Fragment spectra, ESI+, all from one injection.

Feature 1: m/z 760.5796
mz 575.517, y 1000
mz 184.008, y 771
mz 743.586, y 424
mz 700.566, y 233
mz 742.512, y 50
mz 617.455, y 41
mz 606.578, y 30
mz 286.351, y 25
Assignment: Best ion formula, uncertain: C42H83NO8P+. This scan alone may not settle the call. RT 25.4 min.

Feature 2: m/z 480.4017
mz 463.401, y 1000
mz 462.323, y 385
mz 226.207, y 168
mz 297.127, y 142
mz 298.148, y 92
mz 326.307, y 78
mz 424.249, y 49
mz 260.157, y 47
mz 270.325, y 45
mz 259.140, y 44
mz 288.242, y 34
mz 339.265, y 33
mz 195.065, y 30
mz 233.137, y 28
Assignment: Best ion formula, uncertain: C29H54NO4+. This scan alone may not settle the call. RT 24.8 min.
Peak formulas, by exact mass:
463.401: C29H53NO3+•

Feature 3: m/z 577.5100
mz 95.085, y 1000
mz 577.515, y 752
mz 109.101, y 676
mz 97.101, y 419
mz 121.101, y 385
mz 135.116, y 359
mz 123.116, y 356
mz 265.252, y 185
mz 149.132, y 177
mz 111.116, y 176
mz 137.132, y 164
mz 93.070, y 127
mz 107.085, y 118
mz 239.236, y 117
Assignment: Small ions: 149.132 C11H17+, 137.132 C10H17+, 135.116 C10H15+, 123.116 C9H15+, 121.101 C9H13+, 111.116 C8H15+, 109.101 C8H13+, 107.085 C8H11+, 97.101 C7H13+, 95.085 C7H11+, 93.070 C7H9+. RT 24.9 min.

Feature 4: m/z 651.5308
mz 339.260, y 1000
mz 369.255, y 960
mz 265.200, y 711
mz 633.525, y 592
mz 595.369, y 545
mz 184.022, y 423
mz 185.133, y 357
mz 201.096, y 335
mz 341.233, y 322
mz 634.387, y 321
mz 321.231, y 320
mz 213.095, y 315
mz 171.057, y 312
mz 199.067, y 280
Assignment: The ion is C43H71O4+. This scan alone may not settle the call. Much of the strong signal is not assigned to this ion. RT 24.8 min.

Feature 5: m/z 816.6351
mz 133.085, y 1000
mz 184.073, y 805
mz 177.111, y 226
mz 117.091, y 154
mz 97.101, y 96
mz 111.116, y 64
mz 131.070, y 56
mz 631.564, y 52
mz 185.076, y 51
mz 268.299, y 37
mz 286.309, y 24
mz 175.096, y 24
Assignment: Small ions: 133.085 C6H13O3+, 131.070 C6H11O3+, 117.091 C6H13O2+, 111.116 C8H15+, 97.101 C7H13+. Often a marker: 133.085 (polyethylene glycol unit); isomers are possible. RT 25.5 min.

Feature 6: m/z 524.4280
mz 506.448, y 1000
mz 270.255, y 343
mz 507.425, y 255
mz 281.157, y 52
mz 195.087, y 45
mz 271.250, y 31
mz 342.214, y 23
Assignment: Best ion formula, uncertain: C31H58NO5+. This scan alone may not settle the call. RT 25.2 min.

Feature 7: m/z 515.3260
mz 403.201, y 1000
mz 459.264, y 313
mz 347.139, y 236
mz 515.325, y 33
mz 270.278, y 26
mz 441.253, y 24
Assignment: Likely formula C31H47O4P ([M+H]+, ion C31H48O4P+). RT 24.9 min.
Peak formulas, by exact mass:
347.139: C19H24O4P+
403.201: C23H32O4P+
459.264: C27H40O4P+ (C4H8 lost)
515.325: C31H48O4P+ precursor

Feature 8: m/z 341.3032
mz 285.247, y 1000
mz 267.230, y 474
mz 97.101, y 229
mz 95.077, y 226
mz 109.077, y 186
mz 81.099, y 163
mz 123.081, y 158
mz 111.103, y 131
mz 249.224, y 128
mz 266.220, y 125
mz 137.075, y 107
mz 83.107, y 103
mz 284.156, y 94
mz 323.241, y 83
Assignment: Likely formula C21H40O3 ([M+H]+, ion C21H41O3+). Much of the strong signal is not assigned to this ion. RT 25.4 min.

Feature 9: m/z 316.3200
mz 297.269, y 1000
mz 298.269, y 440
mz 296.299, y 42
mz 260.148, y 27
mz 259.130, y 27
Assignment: The ion is C19H42NO2+. This scan alone may not settle the call. Much of the strong signal is not assigned to this ion. RT 25.1 min.

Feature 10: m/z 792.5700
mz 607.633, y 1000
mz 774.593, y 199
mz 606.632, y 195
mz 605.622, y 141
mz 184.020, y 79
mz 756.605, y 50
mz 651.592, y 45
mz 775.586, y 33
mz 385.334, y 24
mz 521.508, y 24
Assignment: Best ion formula, uncertain: C42H83NO10P+. This scan alone may not settle the call. Much of the strong signal is not assigned to this ion. RT 25.4 min.

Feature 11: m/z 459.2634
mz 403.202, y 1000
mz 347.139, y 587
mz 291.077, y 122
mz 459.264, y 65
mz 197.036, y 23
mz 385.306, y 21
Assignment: Best ion formula, uncertain: C27H40O4P+. RT 25.1 min.
Peak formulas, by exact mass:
291.077: C15H16O4P+
347.139: C19H24O4P+
403.202: C23H32O4P+ (C4H8 lost)
459.264: C27H40O4P+ precursor

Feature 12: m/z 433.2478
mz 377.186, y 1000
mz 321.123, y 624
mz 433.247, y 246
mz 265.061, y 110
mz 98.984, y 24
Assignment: Likely formula C25H37O4P ([M+H]+, ion C25H38O4P+). RT 25.3 min.
Peak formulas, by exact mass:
265.061: C13H14O4P+
321.123: C17H22O4P+
377.186: C21H30O4P+ (C4H8 lost)
433.247: C25H38O4P+ precursor

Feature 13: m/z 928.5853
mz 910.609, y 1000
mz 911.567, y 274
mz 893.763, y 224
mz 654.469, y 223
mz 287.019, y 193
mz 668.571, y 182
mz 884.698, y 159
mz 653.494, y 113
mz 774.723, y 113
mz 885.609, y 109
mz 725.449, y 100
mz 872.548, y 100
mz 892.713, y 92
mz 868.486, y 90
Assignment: Best ion formula, uncertain: C49H87NO13P+. This scan alone may not settle the call. RT 24.8 min.

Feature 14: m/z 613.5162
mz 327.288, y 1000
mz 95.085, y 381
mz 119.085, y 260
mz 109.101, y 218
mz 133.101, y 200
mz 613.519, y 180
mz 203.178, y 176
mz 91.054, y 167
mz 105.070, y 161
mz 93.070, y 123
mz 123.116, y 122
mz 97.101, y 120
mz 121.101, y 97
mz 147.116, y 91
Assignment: Best ion formula, uncertain: C40H69O4+. RT 25.5 min.
Peak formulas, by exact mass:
91.054: C7H7+
93.070: C7H9+
95.085: C7H11+
97.101: C7H13+
105.070: C8H9+
109.101: C8H13+
119.085: C9H11+
121.101: C9H13+
123.116: C9H15+
133.101: C10H13+
147.116: C11H15+
203.178: C15H23+
327.288: C20H39O3+
613.519: C40H69O4+ precursor

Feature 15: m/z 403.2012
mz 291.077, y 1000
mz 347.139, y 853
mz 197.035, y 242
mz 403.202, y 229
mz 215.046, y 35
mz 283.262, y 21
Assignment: Best ion formula, uncertain: C23H32O4P+. RT 25.1 min.
Structure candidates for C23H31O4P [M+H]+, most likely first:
0.31 Cc1cc2c(c(C(C)(C)C)c1)OP(=O)(O)Oc1c(cc(C)cc1C(C)(C)C)C2
0.69 not listed
Peak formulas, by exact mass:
197.035: C9H10O3P+
291.077: C15H16O4P+
347.139: C19H24O4P+ (C4H8 lost)
403.202: C23H32O4P+ precursor

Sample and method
Organism or sample type: Homo sapiens
Mass spectrometer: LTQ Orbitrap Velos
Preparation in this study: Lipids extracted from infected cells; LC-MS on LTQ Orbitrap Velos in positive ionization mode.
Run details: method: lipidomics, positive ionization, LTQ Orbitrap Velos; time: 36 h post-infection; treatment: icSARS-CoV delta ORF6 mutant infection; dose: MOI 5; strain: 2B4; material: cells
Data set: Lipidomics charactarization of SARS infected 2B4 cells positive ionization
Keywords: proteomics
